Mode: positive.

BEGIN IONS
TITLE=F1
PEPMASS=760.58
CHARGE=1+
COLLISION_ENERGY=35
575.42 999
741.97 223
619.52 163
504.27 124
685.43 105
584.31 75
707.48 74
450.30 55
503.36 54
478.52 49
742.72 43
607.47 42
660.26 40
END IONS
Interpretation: Ion formula probably C42H83NO8P+. This scan alone may not settle the call. It comes off at 2682 s.

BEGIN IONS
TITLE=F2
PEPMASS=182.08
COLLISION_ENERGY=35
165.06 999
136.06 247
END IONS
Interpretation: Ion formula probably C9H12NO3+. Confidence 0.74. It comes off at 621 s.

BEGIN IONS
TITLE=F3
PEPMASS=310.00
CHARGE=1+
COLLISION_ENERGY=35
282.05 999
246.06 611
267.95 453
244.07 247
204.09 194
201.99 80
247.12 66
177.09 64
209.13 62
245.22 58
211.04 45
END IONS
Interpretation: Reads as inorganic or metal-containing ion. This scan alone may not settle the call. Confidence 0.78. It comes off at 254 s.

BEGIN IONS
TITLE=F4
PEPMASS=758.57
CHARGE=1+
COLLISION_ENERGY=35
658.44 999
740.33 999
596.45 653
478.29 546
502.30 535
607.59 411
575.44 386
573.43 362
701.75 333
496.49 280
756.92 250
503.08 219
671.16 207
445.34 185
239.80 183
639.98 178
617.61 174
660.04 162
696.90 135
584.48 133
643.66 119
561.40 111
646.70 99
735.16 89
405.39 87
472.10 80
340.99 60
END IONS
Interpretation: Ion formula probably C42H81NO8P+. It comes off at 2273 s.

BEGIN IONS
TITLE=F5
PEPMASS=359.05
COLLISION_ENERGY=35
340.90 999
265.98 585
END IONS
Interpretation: Reads as inorganic or metal-containing ion. Confidence 0.65. It comes off at 1652 s.

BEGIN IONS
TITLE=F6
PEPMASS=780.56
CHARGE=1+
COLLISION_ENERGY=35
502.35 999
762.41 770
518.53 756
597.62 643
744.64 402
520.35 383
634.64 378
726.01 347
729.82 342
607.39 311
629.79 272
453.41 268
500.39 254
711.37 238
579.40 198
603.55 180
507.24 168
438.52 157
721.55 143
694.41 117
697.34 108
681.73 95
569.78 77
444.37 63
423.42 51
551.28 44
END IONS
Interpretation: Ion formula probably C42H80NNaO8P+. It comes off at 2026 s.

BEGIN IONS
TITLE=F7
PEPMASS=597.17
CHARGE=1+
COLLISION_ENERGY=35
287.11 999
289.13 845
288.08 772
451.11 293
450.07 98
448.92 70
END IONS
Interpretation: Ion formula probably C27H31O15+. The selected precursor is its M+2 isotope peak. Confidence 0.55. It comes off at 1267 s.

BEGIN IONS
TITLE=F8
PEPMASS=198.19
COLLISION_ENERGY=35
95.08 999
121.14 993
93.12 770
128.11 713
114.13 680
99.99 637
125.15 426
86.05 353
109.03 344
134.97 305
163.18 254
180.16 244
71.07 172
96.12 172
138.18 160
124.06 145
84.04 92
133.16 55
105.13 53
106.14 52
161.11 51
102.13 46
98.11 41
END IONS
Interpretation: Ion formula probably C12H24NO+. It comes off at 1571 s.

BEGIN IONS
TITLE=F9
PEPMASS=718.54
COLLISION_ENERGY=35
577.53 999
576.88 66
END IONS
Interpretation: Ion formula probably C39H77NO8P+. It comes off at 2522 s.

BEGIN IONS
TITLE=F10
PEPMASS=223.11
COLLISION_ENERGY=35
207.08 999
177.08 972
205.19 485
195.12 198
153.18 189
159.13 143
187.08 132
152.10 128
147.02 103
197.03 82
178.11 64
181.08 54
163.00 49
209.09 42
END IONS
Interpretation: Ion formula probably C11H15N2O3+. This ion alone may not settle the call. It comes off at 624 s.

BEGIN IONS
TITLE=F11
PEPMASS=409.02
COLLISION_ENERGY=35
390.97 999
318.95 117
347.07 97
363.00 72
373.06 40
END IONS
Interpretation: Reads as inorganic or metal-containing ion. Confidence 0.80. It comes off at 484 s.

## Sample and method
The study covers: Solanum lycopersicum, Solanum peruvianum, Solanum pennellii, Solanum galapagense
MS platform: LTQ-FT (Thermo Fisher Scientific)
Run details: cultivar: Micro-Tom; organism: Solanum lycopersicum; tissue: fruit
Study: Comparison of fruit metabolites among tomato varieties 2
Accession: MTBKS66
